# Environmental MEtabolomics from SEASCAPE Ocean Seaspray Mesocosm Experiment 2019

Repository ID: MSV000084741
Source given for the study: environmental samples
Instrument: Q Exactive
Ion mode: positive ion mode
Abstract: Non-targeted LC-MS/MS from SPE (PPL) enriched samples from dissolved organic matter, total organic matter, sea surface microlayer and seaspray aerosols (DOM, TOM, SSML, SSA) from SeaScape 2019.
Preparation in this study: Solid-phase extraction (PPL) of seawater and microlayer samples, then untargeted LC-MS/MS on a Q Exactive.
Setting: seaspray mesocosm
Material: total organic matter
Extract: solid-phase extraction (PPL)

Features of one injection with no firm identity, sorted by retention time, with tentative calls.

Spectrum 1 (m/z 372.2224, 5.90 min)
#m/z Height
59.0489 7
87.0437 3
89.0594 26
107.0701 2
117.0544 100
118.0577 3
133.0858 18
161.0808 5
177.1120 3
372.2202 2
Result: Likely COC(=O)COCCOCCOCCOCCOCCOCCO (C15H30O9, [M+NH4]+). Likely class: Carboxylic acids and derivatives.
Chance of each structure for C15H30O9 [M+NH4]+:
COC(=O)COCCOCCOCCOCCOCCOCCO (73%)
O=C(O)CCOCCOCCOCCOCCOCCOCCO (5%)
something else (22%)
Peak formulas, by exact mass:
59.0489 = C3H7O+
89.0594 = C4H9O2+
117.0544 = C5H9O3+
133.0858 = C6H13O3+
161.0808 = C7H13O4+
372.2202 = C15H34NO9+ precursor

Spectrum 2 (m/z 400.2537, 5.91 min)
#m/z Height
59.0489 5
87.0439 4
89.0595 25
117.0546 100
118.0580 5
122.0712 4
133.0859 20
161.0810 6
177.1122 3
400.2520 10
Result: Ion C17H38NO9+, likely [M+NH4]+ of C17H34O9; structure open.
Chance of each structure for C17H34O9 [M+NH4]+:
CCOCCOCCOCCOCCOCCOCCOCC(=O)OC (50%)
CCOC(=O)CCOCCOCCOCCOCCOCCOCCO (14%)
something else (36%)
Peak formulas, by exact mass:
59.0489 = C3H7O+
89.0595 = C4H9O2+
117.0546 = C5H9O3+
133.0859 = C6H13O3+
161.0810 = C7H13O4+
400.2520 = C17H38NO9+ precursor

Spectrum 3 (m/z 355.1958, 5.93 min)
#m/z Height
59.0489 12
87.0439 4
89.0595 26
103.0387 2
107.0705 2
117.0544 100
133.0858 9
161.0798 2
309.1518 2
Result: Tentatively COC(=O)COCCOCCOCCOCCOCCOCCO (C15H30O9, [M+H]+).
Chance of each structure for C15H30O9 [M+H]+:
COC(=O)COCCOCCOCCOCCOCCOCCO (61%)
something else (39%)
Peak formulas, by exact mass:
59.0489 = C3H7O+
89.0595 = C4H9O2+
117.0544 = C5H9O3+
133.0858 = C6H13O3+

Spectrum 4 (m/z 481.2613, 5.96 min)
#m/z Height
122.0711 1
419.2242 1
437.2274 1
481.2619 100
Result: Ion formula probably C20H42NaO11+. This scan alone may not settle the call.

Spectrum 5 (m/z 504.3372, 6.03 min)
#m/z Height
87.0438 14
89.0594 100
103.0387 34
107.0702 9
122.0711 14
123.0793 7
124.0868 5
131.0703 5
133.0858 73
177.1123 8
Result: Ion C22H50NO11+, likely [M+NH4]+ of C22H46O11; structure open. Likely class: Organooxygen compounds.
Chance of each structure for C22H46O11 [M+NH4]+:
CCOCCOCCOCCOCCOCCOCCOCCOCCOCCOCCO (10%)
OCCOCCOCCOCCOCCCCOCCOCCOCCOCCOCCO (7%)
something else (83%)
Peak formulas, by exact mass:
87.0438 = C4H7O2+
89.0594 = C4H9O2+
103.0387 = C4H7O3+
107.0702 = C4H11O3+
131.0703 = C6H11O3+
133.0858 = C6H13O3+
177.1123 = C8H17O4+

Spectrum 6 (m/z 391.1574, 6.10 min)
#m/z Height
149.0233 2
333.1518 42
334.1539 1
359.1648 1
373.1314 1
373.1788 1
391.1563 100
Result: Ion C15H28NaO10+, likely [M+Na]+ of C15H28O10; structure open. This scan alone may not settle the call.
Chance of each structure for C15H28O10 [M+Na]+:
COC(=O)COCCOCCOCCOCCOCCOCC(=O)O (39%)
something else (61%)
Peak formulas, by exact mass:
149.0233 = C8H5O3+
333.1518 = C13H26NaO8+
391.1563 = C15H28NaO10+ precursor

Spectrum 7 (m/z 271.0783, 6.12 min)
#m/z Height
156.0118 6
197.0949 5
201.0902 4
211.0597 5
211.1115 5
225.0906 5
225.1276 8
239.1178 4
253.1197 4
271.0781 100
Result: Probably not a sample metabolite as such: calcium adduct ion, CaC10H19N2O2S+.

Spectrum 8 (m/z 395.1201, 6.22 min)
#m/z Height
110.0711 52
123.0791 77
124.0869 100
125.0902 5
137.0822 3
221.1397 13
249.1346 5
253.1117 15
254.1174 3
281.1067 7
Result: Ranked ion formulas (unconfirmed): C17H23N4O3S2+ (score 0.48, explains 94%). By mass alone: 124.0869 C6H10N3+, 110.0711 C5H8N3+. Commonly read as 110.0711 (histidine immonium), though other structures fit.

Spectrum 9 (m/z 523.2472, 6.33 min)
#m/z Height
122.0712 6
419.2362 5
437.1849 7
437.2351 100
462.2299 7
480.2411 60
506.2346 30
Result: Mass differences fit HNCO to 480.2411. By mass alone: 122.0712 C6H8N3+.

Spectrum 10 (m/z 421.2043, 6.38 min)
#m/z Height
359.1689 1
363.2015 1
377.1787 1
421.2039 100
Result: Tentatively COC(=O)COCCOCCOCCOCCOCCOCCOCCO (C17H34O10, [M+Na]+). Another ion of the same compound would help confirm this.
Peak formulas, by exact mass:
363.2015 = C17H31O8+
377.1787 = C15H30NaO9+
421.2039 = C17H34NaO10+ precursor

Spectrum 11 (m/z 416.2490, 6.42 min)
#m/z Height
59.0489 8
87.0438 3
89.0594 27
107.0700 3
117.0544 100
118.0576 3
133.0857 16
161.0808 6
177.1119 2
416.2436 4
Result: Likely COC(=O)COCCOCCOCCOCCOCCOCCOCCO (C17H34O10, [M+NH4]+).
Chance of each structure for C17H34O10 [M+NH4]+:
COC(=O)COCCOCCOCCOCCOCCOCCOCCO (70%)
O=C(O)CCOCCOCCOCCOCCOCCOCCOCCO (4%)
something else (26%)
Peak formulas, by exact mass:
59.0489 = C3H7O+
89.0594 = C4H9O2+
117.0544 = C5H9O3+
133.0857 = C6H13O3+
161.0808 = C7H13O4+

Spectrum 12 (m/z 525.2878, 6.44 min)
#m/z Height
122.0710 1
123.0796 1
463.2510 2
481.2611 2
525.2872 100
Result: [M+Na]+ of C22H46O12; a weak lead is undecaethylene glycol, OCCOCCOCCOCCOCCOCCOCCOCCOCCOCCOCCO or something close to it. This scan alone may not settle the call.
Chance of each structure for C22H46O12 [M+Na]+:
undecaethylene glycol, OCCOCCOCCOCCOCCOCCOCCOCCOCCOCCOCCO (30%)
something else (70%)
Peak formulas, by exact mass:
123.0796 = C8H11O+
463.2510 = C20H40NaO10+
481.2611 = C20H42NaO11+
525.2872 = C22H46NaO12+ precursor

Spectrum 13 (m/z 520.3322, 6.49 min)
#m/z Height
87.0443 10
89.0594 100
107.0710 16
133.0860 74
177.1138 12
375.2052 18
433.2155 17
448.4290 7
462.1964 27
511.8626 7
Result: Likely undecaethylene glycol, OCCOCCOCCOCCOCCOCCOCCOCCOCCOCCOCCO (C22H46O12, [M+NH4]+). Likely class: Organooxygen compounds.
Chance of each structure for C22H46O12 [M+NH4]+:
undecaethylene glycol, OCCOCCOCCOCCOCCOCCOCCOCCOCCOCCOCCO (78%)
CCOC(O)COCCOCCOCCOCCOCCOCCOCCOCCOCCO (4%)
something else (18%)
Peak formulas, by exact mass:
87.0443 = C4H7O2+
89.0594 = C4H9O2+
107.0710 = C4H11O3+
133.0860 = C6H13O3+
177.1138 = C11H15NO+•

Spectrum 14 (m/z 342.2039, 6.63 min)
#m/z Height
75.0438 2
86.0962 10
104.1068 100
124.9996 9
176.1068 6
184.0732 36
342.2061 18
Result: Ion C14H33NO6P+, likely [M+H]+ of C14H32NO6P; structure open. Likely class: Glycerophospholipids.
Chance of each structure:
CCCCCCOCC(O)COP(=O)([O-])OCC[N+](C)(C)C as [M+H]+ (in silico) (14%)
CCCOCC(COP(=O)(O)OCC[N+](C)(C)C)OCCC as [M+H]+ (5%)
CCCCCCOC(CO)COP(=O)([O-])OCC[N+](C)(C)C as [M+H]+ (in silico) (3%)
something else (78%)
Peak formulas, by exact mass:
86.0962 = C5H12N+
104.1068 = C5H14NO+
124.9996 = C2H6O4P+
176.1068 = C11H14NO+
184.0732 = C5H15NO4P+
342.2061 = C14H33NO6P+ precursor

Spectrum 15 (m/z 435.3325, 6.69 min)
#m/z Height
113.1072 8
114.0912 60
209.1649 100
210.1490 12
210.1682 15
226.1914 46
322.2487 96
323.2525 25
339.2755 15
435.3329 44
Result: Ion formula probably C24H43N4O3+.
Peak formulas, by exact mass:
113.1072 = C6H13N2+
114.0912 = C6H12NO+
209.1649 = C12H21N2O+
210.1490 = C12H20NO2+
226.1914 = C12H24N3O+
322.2487 = C18H32N3O2+
339.2755 = C18H35N4O2+
435.3329 = C24H43N4O3+ precursor

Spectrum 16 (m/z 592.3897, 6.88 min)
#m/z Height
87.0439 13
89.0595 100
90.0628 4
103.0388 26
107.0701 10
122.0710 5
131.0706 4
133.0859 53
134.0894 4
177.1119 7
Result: Ion C26H58NO13+, likely [M+NH4]+ of C26H54O13; structure open. Likely class: Organooxygen compounds.
Chance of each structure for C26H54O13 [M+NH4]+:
CCOCCOCCOCCOCCOCCOCCOCCOCCOCCOCCOCCOCCO (16%)
OCCOCCOCCOCCOCCOCCCCOCCOCCOCCOCCOCCOCCO (9%)
something else (75%)
Peak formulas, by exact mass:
87.0439 = C4H7O2+
89.0595 = C4H9O2+
103.0388 = C4H7O3+
107.0701 = C4H11O3+
131.0706 = C6H11O3+
133.0859 = C6H13O3+
177.1119 = C8H17O4+

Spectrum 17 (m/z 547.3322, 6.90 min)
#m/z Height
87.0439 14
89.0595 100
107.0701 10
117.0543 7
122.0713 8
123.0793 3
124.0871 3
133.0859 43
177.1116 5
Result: Likely dodecaethylene glycol, OCCOCCOCCOCCOCCOCCOCCOCCOCCOCCOCCOCCO (C24H50O13, [M+H]+). Likely class: Organooxygen compounds.
Chance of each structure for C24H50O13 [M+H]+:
dodecaethylene glycol, OCCOCCOCCOCCOCCOCCOCCOCCOCCOCCOCCOCCO (83%)
something else (17%)
Peak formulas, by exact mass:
87.0439 = C4H7O2+
89.0595 = C4H9O2+
107.0701 = C4H11O3+
117.0543 = C5H9O3+
133.0859 = C6H13O3+
177.1116 = C8H17O4+

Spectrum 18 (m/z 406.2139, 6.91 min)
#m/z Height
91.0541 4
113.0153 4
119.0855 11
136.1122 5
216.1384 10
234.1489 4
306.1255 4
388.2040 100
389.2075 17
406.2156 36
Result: Ion C23H33ClNO3+, likely [M+H]+ of C23H32ClNO3; structure open.
Chance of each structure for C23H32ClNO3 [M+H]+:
halichlorine, CC1C=CC(O)C=C(Cl)CCOC(=O)C2=CCC3CCCC4(CCCC14)N3C2 (19%)
something else (81%)
Peak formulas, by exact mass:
119.0855 = C9H11+
136.1122 = C9H14N+
216.1384 = C14H18NO+
306.1255 = C17H21ClNO2+
388.2040 = C23H31ClNO2+
406.2156 = C23H33ClNO3+ precursor

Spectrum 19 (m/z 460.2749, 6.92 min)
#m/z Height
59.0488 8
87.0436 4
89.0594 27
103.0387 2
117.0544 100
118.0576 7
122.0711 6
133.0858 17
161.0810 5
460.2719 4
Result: Likely COC(=O)COCCOCCOCCOCCOCCOCCOCCOCCO (C19H38O11, [M+NH4]+). Likely class: Carboxylic acids and derivatives.
Chance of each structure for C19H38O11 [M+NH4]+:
COC(=O)COCCOCCOCCOCCOCCOCCOCCOCCO (73%)
O=C(O)CCOCCOCCOCCOCCOCCOCCOCCOCCO (5%)
something else (22%)
Peak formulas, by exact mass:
59.0488 = C3H7O+
87.0436 = C4H7O2+
89.0594 = C4H9O2+
117.0544 = C5H9O3+
133.0858 = C6H13O3+
161.0810 = C7H13O4+
460.2719 = C19H42NO11+ precursor

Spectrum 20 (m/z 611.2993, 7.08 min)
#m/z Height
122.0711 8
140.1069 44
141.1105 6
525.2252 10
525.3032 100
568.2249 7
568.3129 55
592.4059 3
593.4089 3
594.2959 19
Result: By mass alone: 140.1069 C8H14NO+, 122.0711 C6H8N3+.

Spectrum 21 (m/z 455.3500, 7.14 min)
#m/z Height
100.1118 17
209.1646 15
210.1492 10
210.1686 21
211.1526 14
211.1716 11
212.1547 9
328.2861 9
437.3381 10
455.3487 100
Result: Ion formula probably C24H45N4O4+. The selected precursor is its M+2 isotope peak.

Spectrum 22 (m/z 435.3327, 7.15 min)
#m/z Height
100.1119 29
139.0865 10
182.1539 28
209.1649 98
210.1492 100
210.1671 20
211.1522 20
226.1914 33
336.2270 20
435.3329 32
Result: Ion C24H43N4O3+, likely [M+H]+ of C24H42N4O3; structure open.
Peak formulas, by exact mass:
100.1119 = C6H14N+
139.0865 = C7H11N2O+
182.1539 = C11H20NO+
209.1649 = C12H21N2O+
210.1492 = C12H20NO2+
226.1914 = C12H24N3O+
336.2270 = C18H30N3O3+
435.3329 = C24H43N4O3+ precursor

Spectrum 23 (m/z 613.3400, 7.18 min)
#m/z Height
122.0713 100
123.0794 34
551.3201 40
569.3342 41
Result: Composition C26H54NaO14+; not identified further. Another ion of the same compound would help confirm this.

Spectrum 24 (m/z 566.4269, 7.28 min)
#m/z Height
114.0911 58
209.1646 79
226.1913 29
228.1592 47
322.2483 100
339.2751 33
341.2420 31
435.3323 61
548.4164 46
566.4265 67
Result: Ion formula probably C30H56N5O5+.
Chance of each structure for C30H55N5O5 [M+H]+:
O=C1CCCCCNC(=O)CCCCCNC(=O)CCCCCNC(=O)CCCCCNC(=O)CCCCCN1 (11%)
N#CCCCCCNC(=O)CCCCCNC(=O)CCCCCNC(=O)CCCCCNC(=O)CCCCCO (in silico) (7%)
something else (82%)
Peak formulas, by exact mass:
114.0911 = C6H12NO+
209.1646 = C12H21N2O+
226.1913 = C12H24N3O+
228.1592 = C12H22NO3+
322.2483 = C18H32N3O2+
339.2751 = C18H35N4O2+
435.3323 = C24H43N4O3+
548.4164 = C30H54N5O4+
566.4265 = C30H56N5O5+ precursor

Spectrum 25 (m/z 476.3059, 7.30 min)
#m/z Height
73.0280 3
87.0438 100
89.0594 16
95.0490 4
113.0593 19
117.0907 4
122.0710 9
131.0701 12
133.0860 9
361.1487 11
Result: Likely decaethylene glycol, OCCOCCOCCOCCOCCOCCOCCOCCOCCOCCO (C20H42O11, [M+NH4]+). Likely class: Organooxygen compounds.
Chance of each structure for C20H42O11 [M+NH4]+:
decaethylene glycol, OCCOCCOCCOCCOCCOCCOCCOCCOCCOCCO (71%)
COC(COCCOCCOCCOCCOCCOCCOCCOCCO)OC (3%)
something else (26%)
Peak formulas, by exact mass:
87.0438 = C4H7O2+
89.0594 = C4H9O2+
95.0490 = C6H7O+
113.0593 = C6H9O2+
117.0907 = C6H13O2+
131.0701 = C6H11O3+
133.0860 = C6H13O3+

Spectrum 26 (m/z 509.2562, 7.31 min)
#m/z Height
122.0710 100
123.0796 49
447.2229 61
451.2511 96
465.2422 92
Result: Tentatively COC(=O)COCCOCCOCCOCCOCCOCCOCCOCCOCCO (C21H42O12, [M+Na]+). Likely class: Carboxylic acids and derivatives. Another ion of the same compound would help confirm this.
Peak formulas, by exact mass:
123.0796 = C8H11O+
451.2511 = C19H40NaO10+

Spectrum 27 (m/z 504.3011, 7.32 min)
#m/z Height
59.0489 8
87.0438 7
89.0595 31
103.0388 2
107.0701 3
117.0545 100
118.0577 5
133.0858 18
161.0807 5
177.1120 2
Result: Likely COC(=O)COCCOCCOCCOCCOCCOCCOCCOCCOCCO (C21H42O12, [M+NH4]+).
Chance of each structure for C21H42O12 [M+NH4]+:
COC(=O)COCCOCCOCCOCCOCCOCCOCCOCCOCCO (79%)
something else (21%)
Peak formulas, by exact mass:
59.0489 = C3H7O+
87.0438 = C4H7O2+
89.0595 = C4H9O2+
117.0545 = C5H9O3+
133.0858 = C6H13O3+
161.0807 = C7H13O4+

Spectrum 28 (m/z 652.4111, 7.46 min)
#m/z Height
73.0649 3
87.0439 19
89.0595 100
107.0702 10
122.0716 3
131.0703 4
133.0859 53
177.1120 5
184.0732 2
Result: Likely HO-PEG14-OH, OCCOCCOCCOCCOCCOCCOCCOCCOCCOCCOCCOCCOCCOCCO (C28H58O15, [M+NH4]+). Likely class: Organooxygen compounds.
Chance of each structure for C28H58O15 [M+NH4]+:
HO-PEG14-OH, OCCOCCOCCOCCOCCOCCOCCOCCOCCOCCOCCOCCOCCOCCO (85%)
something else (15%)
Peak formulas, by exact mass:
87.0439 = C4H7O2+
89.0595 = C4H9O2+
107.0702 = C4H11O3+
133.0859 = C6H13O3+
177.1120 = C8H17O4+

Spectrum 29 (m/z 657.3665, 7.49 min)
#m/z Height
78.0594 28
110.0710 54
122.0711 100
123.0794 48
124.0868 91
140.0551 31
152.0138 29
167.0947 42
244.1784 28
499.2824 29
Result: Ion formula probably C28H58NaO15+. Another ion of the same compound would help confirm this.

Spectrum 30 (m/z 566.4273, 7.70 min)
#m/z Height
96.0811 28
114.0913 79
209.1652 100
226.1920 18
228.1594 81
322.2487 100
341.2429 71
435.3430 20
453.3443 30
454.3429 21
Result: Tentatively O=C1CCCCCNC(=O)CCCCCNC(=O)CCCCCNC(=O)CCCCCNC(=O)CCCCCN1 (C30H55N5O5, [M+H]+). This scan alone may not settle the call.
Chance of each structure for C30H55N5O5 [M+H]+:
O=C1CCCCCNC(=O)CCCCCNC(=O)CCCCCNC(=O)CCCCCNC(=O)CCCCCN1 (53%)
something else (47%)
Peak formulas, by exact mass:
96.0811 = C6H10N+
114.0913 = C6H12NO+
209.1652 = C12H21N2O+
226.1920 = C12H24N3O+
228.1594 = C12H22NO3+
322.2487 = C18H32N3O2+
341.2429 = C18H33N2O4+
454.3429 = C28H44N3O2+

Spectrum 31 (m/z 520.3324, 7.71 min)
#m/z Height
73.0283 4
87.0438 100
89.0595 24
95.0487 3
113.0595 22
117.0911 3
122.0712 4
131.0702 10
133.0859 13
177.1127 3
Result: Likely undecaethylene glycol, OCCOCCOCCOCCOCCOCCOCCOCCOCCOCCOCCO (C22H46O12, [M+NH4]+). Likely class: Organooxygen compounds.
Chance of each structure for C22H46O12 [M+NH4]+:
undecaethylene glycol, OCCOCCOCCOCCOCCOCCOCCOCCOCCOCCOCCO (70%)
something else (30%)
Peak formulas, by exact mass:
87.0438 = C4H7O2+
89.0595 = C4H9O2+
113.0595 = C6H9O2+
131.0702 = C6H11O3+
133.0859 = C6H13O3+

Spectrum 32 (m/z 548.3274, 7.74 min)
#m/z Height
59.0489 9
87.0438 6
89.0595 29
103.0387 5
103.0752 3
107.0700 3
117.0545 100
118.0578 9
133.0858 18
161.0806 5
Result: Likely COC(=O)COCCOCCOCCOCCOCCOCCOCCOCCOCCOCCO (C23H46O13, [M+NH4]+).
Chance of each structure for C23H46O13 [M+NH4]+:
COC(=O)COCCOCCOCCOCCOCCOCCOCCOCCOCCOCCO (72%)
O=C(O)CCOCCOCCOCCOCCOCCOCCOCCOCCOCCOCCO (4%)
something else (24%)
Peak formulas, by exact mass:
59.0489 = C3H7O+
87.0438 = C4H7O2+
89.0595 = C4H9O2+
103.0387 = C4H7O3+
117.0545 = C5H9O3+
133.0858 = C6H13O3+
161.0806 = C7H13O4+

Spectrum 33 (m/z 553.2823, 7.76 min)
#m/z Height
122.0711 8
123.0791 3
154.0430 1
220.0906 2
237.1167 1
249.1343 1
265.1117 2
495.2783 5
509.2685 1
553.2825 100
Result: Composition C23H46NaO13+; not identified further. Another ion of the same compound would help confirm this.

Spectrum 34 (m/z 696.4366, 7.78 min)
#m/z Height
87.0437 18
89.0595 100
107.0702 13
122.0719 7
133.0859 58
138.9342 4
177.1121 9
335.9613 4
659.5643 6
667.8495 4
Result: Likely HO-PEG15-OH, OCCOCCOCCOCCOCCOCCOCCOCCOCCOCCOCCOCCOCCOCCOCCO (C30H62O16, [M+NH4]+). Likely class: Organooxygen compounds.
Chance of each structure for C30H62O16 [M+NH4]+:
HO-PEG15-OH, OCCOCCOCCOCCOCCOCCOCCOCCOCCOCCOCCOCCOCCOCCOCCO (85%)
something else (15%)
Peak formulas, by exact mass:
87.0437 = C4H7O2+
89.0595 = C4H9O2+
107.0702 = C4H11O3+
133.0859 = C6H13O3+
177.1121 = C8H17O4+
